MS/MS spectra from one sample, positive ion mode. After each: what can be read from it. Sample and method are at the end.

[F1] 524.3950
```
55.055:14 C4H7+
57.034:12 C3H5O+
59.050:6 C3H7O+
67.055:100 C5H7+
69.071:10 C5H9+
79.055:20 C6H7+
81.071:42 C6H9+
91.055:13 C7H7+
93.071:24 C7H9+
95.086:25 C7H11+
105.070:8 C8H9+
107.086:12 C8H11+
109.102:74 C8H13+
119.086:10 C9H11+
121.102:11 C9H13+
135.117:7 C10H15+
155.107:7 C9H15O2+
173.117:11 C9H17O3+
229.144:74 C12H21O4+
261.221:12 C18H29O+
335.258:69 C21H35O3+
489.358:42 C30H49O5+
```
Ion formula probably C30H54NO6+. Collision energy 27.5.

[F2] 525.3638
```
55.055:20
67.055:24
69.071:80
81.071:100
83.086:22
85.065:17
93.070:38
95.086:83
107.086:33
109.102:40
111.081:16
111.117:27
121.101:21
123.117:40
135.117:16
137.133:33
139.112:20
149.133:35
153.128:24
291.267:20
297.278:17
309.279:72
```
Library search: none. Formula: undetermined. By mass alone: 153.128 C10H17O+, 149.133 C11H17+, 139.112 C9H15O+, 137.133 C10H17+, 135.117 C10H15+, 123.117 C9H15+, 121.101 C9H13+, 111.117 C8H15+, 111.081 C7H11O+, 109.102 C8H13+, 107.086 C8H11+, 95.086 C7H11+, 93.070 C7H9+, 85.065 C5H9O+, 83.086 C6H11+. Collision energy 27.5.

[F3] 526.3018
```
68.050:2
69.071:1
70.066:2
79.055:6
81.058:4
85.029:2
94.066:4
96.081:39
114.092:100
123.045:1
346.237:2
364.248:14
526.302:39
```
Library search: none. Ranked ion formulas (unconfirmed): C27H44NO9+ 0.73. Under C27H44NO9+: fragment formulas: 364.248 C21H34NO4+, 114.092 C6H12NO+, 96.081 C6H10N+, 94.066 C6H8N+, 79.055 C6H7+. Precursor loses C6H10O5 to 364.248. Collision energy 27.5.

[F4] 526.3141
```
57.071:7 C4H9+
67.055:14 C5H7+
69.071:13 C5H9+
81.071:14 C6H9+
86.097:32 C5H12N+
93.071:8 C7H9+
95.086:16 C7H11+
98.976:7
99.892:6
104.107:20 C5H14NO+
109.102:7 C8H13+
125.000:12 C2H6O4P+
127.004:7
184.073:45 C5H15NO4P+
185.077:11
186.078:30
187.081:9
337.274:100 C21H37O3+
384.456:6
465.445:7
478.327:9
526.314:10 C24H49NO9P+ precursor
```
Tentatively the lipid LPS 18:0 (C24H48NO9P, [M+H]+). Collision energy 27.5.

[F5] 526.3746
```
57.034:4 C3H5O+
58.066:3 C3H8N+
67.055:5 C5H7+
69.034:8 C4H5O+
69.071:3 C5H9+
72.082:31 C4H10N+
81.071:9 C6H9+
85.029:13 C4H5O2+
91.055:25 C7H7+
95.086:7 C7H11+
97.029:6 C5H5O2+
98.097:9 C6H12N+
105.070:4 C8H9+
109.102:4 C8H13+
117.070:7 C9H9+
131.086:8 C10H11+
328.300:17 C23H38N+
346.310:35 C23H40NO+
363.309:5
364.320:37
508.364:10 C29H50NO6+
526.373:100 C29H52NO7+ precursor
```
Ion C29H52NO7+, likely [M+H]+ of C29H51NO7; structure open. Collision energy 27.5.

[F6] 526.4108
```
55.055:14 C4H7+
57.034:10 C3H5O+
59.050:5 C3H7O+
67.055:96 C5H7+
69.071:13 C5H9+
79.055:8 C6H7+
81.071:44 C6H9+
83.086:11 C6H11+
89.060:7
91.055:11 C7H7+
93.070:13 C7H9+
95.086:32 C7H11+
105.070:5 C8H9+
107.086:5 C8H11+
109.102:71 C8H13+
111.081:5 C7H11O+
119.086:8 C9H11+
173.117:22 C9H17O3+
229.144:73 C12H21O4+
263.238:5 C18H31O+
337.274:62 C21H37O3+
491.373:100 C30H51O5+
```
Ion C30H56NO6+, likely [M+NH4]+ of C30H52O6; structure open. Collision energy 27.5.

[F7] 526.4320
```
57.071:57 C4H9+
69.071:7 C5H9+
71.086:49 C5H11+
83.086:3
85.102:35 C6H13+
87.045:4
89.060:100
99.117:6 C7H15+
111.117:4
113.133:3
117.091:3
133.086:63
177.112:26
221.139:5
239.151:4
256.264:4
271.264:4
283.175:5 C12H27O7+
315.291:6
327.202:21 C14H31O8+
465.379:5 C25H53O7+
509.405:32 C27H57O8+
```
Tentatively CCCCCCCCCCCCCOCCOCCOCCOCCOCCOCCOCCO or a related isomer (C27H56O8, [M+NH4]+). Collision energy 27.5.
Ranked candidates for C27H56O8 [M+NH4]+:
- CCCCCCCCCCCCCOCCOCCOCCOCCOCCOCCOCCO: 0.68
- CC(C)CCCCCCCCCCOCCOCCOCCOCCOCCOCCOCCO: 0.04
- other: 0.28

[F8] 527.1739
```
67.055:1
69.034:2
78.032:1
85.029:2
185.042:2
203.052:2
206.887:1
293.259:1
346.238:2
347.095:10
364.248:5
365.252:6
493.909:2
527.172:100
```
Composition C22H32NaO13+; not identified further. Collision energy 27.5.

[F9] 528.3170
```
69.034:7 C4H5O+
70.066:7 C4H8N+
85.029:12 C4H5O2+
96.081:21 C6H10N+
114.092:28 C6H12NO+
123.044:12 C7H7O2+
127.039:5 C6H7O3+
128.107:9 C7H14NO+
295.060:12
307.060:6
321.076:6
325.070:5
330.243:18 C21H32NO2+
348.253:22 C21H34NO3+
349.071:6
366.264:19 C21H36NO4+
379.081:7
391.080:5
397.092:6
510.306:5 C27H44NO8+
511.123:11
528.317:100 C27H46NO9+ precursor
```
Ion formula probably C27H46NO9+. Collision energy 27.5.

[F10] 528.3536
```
57.034:6 C3H5O+
67.055:5 C5H7+
69.034:5 C4H5O+
69.071:3 C5H9+
72.082:7 C4H10N+
79.055:9 C6H7+
81.071:10 C6H9+
85.029:6 C4H5O2+
91.055:9 C7H7+
93.070:6 C7H9+
95.086:5 C7H11+
97.029:3 C5H5O2+
97.065:5 C6H9O+
98.097:21 C6H12N+
105.070:7 C8H9+
107.086:3 C8H11+
119.086:4 C9H11+
131.086:5 C10H11+
142.123:9 C8H16NO+
348.290:23 C22H38NO2+
366.300:12 C22H40NO3+
528.353:100 C28H50NO8+ precursor
```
Ion formula probably C28H50NO8+. Collision energy 27.5.

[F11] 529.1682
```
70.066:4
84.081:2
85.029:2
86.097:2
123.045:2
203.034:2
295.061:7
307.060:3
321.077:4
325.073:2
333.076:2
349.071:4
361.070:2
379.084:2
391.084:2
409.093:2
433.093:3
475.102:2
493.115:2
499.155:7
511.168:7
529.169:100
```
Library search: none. Formula: undetermined. By mass alone: 123.045 C7H7O2+, 85.029 C4H5O2+, 84.081 C5H10N+, 70.066 C4H8N+. Commonly read as 84.081 (lysine or pipecolate immonium), 70.066 (proline immonium), though other structures fit. Collision energy 27.5.

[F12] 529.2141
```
57.034:5 C3H5O+
61.029:5 C2H5O2+
69.034:18 C4H5O+
70.066:13 C4H8N+
81.034:6 C5H5O+
85.029:20 C4H5O2+
97.029:9 C5H5O2+
99.044:5 C5H7O2+
127.039:5 C6H7O3+
145.076:6 C9H9N2+
147.092:18 C9H11N2+
159.092:8 C10H11N2+
191.081:88 C10H11N2O2+
216.077:13 C11H10N3O2+
263.139:11 C14H19N2O3+
289.118:7
307.129:79 C15H19N2O5+
348.253:7
349.257:13
350.134:88 C16H20N3O6+
511.310:10
512.187:100 C22H30N3O11+
```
Ion C22H33N4O11+, likely [M+NH4]+ of C22H29N3O11; structure open. Collision energy 27.5.

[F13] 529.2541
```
55.055:4 C4H7+
57.034:3 C3H5O+
67.055:13 C5H7+
69.071:3 C5H9+
72.082:11
79.055:9 C6H7+
81.071:11 C6H9+
91.055:4 C7H7+
93.070:9 C7H9+
95.086:9 C7H11+
105.070:3 C8H9+
107.086:4 C8H11+
119.086:3 C9H11+
121.101:5 C9H13+
176.992:19 C3H7NaO5P+
195.003:46 C3H9NaO6P+
269.039:4
335.259:7 C21H35O3+
375.250:6 C21H36NaO4+
437.205:8 C21H35NaO6P+
511.243:5 C24H41NaO8P+
529.253:100 C24H43NaO9P+ precursor
```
Probably LPG 18:3, C24H43O9P, as [M+Na]+. Collision energy 27.5.

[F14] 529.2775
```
57.071:5 C4H9+
67.055:2 C5H7+
71.086:5 C5H11+
73.065:2 C4H9O+
79.055:2 C6H7+
81.071:2 C6H9+
85.102:5 C6H13+
89.060:14
90.064:1
91.055:1 C7H7+
93.070:2 C7H9+
95.086:2 C7H11+
133.086:9
134.089:2
177.113:3
178.116:1
195.003:6
198.974:2
229.216:2 C14H29O2+
312.265:1
512.390:2
529.278:100 C28H42NaO8+ precursor
```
Ion formula probably C28H42NaO8+. Collision energy 27.5.

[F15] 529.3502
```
55.055:1 C4H7+
67.055:2 C5H7+
69.071:1 C5H9+
79.055:1 C6H7+
81.071:2 C6H9+
91.055:1 C7H7+
93.071:1 C7H9+
95.086:2 C7H11+
107.086:1 C8H11+
109.102:1 C8H13+
121.101:1 C9H13+
135.117:1 C10H15+
191.105:1 C10H16NaO2+
195.099:7 C9H16NaO3+
251.126:1 C12H20NaO4+
335.258:1 C21H35O3+
357.242:1
529.350:100 C30H50NaO6+ precursor
```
Ion formula probably C30H50NaO6+. Collision energy 27.5.

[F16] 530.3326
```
55.055:33 C4H7+
57.034:17 C3H5O+
67.055:100 C5H7+
69.071:20 C5H9+
79.055:48 C6H7+
81.034:18 C5H5O+
81.071:73 C6H9+
83.086:25 C6H11+
91.055:37 C7H7+
93.070:52 C7H9+
95.086:25 C7H11+
97.102:18 C7H13+
107.086:34 C8H11+
109.102:42 C8H13+
125.096:17 C8H13O+
133.102:15 C10H13+
149.132:15 C11H17+
195.138:21 C12H19O2+
229.143:41 C12H21O4+
269.175:65 C15H25O4+
423.274:15 C24H39O6+
495.297:19 C27H43O8+
```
Ion C27H48NO9+, likely [M+NH4]+ of C27H44O9; structure open. Collision energy 27.5.

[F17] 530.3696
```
57.034:6 C3H5O+
67.055:8 C5H7+
69.034:6 C4H5O+
69.071:4 C5H9+
72.082:6 C4H10N+
79.055:8 C6H7+
81.071:9 C6H9+
85.029:12 C4H5O2+
91.055:8 C7H7+
93.070:7 C7H9+
95.086:9 C7H11+
97.029:5 C5H5O2+
97.065:4 C6H9O+
98.097:17 C6H12N+
99.081:4 C6H11O+
105.070:5 C8H9+
107.086:4 C8H11+
119.086:4 C9H11+
142.123:9 C8H16NO+
350.305:7 C22H40NO2+
368.316:22 C22H42NO3+
530.369:100 C28H52NO8+ precursor
```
Ion C28H52NO8+, likely [M+H]+ of C28H51NO8; structure open. Collision energy 27.5.

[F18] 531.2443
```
69.034:9 C4H5O+
85.029:34 C4H5O2+
95.086:20 C7H11+
97.029:15 C5H5O2+
99.045:22 C5H7O2+
103.039:45 C4H7O3+
105.070:9 C8H9+
109.029:9 C6H5O2+
123.081:14 C8H11O+
127.039:48 C6H7O3+
128.107:27
137.096:9 C9H13O+
145.050:30 C6H9O4+
149.096:69 C10H13O+
163.060:23 C6H11O5+
189.127:21 C13H17O+
207.138:100 C13H19O2+
355.050:9
381.029:9
399.038:26
417.049:12
471.060:11
```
Ion C25H39O12+, likely [M+H]+ of C25H38O12; structure open. Collision energy 27.5.

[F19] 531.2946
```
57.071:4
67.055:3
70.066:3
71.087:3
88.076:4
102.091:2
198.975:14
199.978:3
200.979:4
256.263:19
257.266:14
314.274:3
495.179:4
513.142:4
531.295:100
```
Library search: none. Formula: undetermined. By mass alone: 102.091 C5H12NO+, 88.076 C4H10NO+, 70.066 C4H8N+, 67.055 C5H7+. Commonly read as 70.066 (proline immonium), though other structures fit. Collision energy 27.5.

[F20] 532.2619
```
55.055:7 C4H7+
69.071:7 C5H9+
70.066:9 C4H8N+
72.082:100 C4H10N+
84.045:31 C4H6NO+
84.081:8 C5H10N+
86.097:74 C5H12N+
102.055:17 C4H8NO2+
129.066:20 C5H9N2O2+
129.102:80 C6H13N2O+
157.097:32 C7H13N2O2+
170.118:8 C9H16NO2+
197.129:38 C10H17N2O2+
215.139:42 C10H19N2O3+
225.123:21 C11H17N2O3+
243.134:13 C11H19N2O4+
290.135:12 C11H20N3O6+
300.155:17 C13H22N3O5+
353.218:32
371.228:11
381.213:12
399.223:10
```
Ion C22H38N5O10+, likely [M+H]+ of C22H37N5O10; structure open. Collision energy 27.5.
Ranked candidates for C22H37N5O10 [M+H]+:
- CC(C)CC(NC(=O)C(CCC(=O)O)NC(=O)C(NC(=O)CN)C(C)C)C(=O)NC(CC(=O)O)C(=O)O (in silico): 0.11
- CC(C)CC(N)C(=O)NC(CCC(=O)O)C(=O)NC(C(=O)NC(CC(=O)O)C(=O)NCC(=O)O)C(C)C: 0.10
- CCC(C)C(NC(=O)C(CCC(=O)O)NC(=O)CN)C(=O)NC(CC(=O)O)C(=O)NC(C(=O)O)C(C)C: 0.09
- other: 0.70

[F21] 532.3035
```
55.055:1
56.050:1
58.066:1
60.082:17 C3H10N+
67.055:1
71.074:6
79.055:1
81.071:1
83.086:1
86.097:46 C5H12N+
91.055:1
93.071:1
95.086:1
98.985:3
104.107:100 C5H14NO+
107.086:1
125.000:25 C2H6O4P+
184.073:80 C5H15NO4P+
514.293:6 C26H45NO7P+
532.303:40 C26H47NO8P+ precursor
```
Probably PC 18:3, C26H46NO8P, as [M+H]+. Collision energy 27.5.

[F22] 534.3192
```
60.082:7 C3H10N+
71.074:3
86.097:32 C5H12N+
98.985:3
104.107:12 C5H14NO+
125.000:21 C2H6O4P+
173.081:1
184.073:100 C5H15NO4P+
516.309:2
534.319:9 C26H49NO8P+ precursor
```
Probably PC 18:2, C26H48NO8P, as [M+H]+. Collision energy 27.5.

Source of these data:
Study organism: Pinellia ternata
Mass spectrometer: Q Exactive
Title: Reference metabolome of Pinellia ternata, several tissues, redundant spectra removed
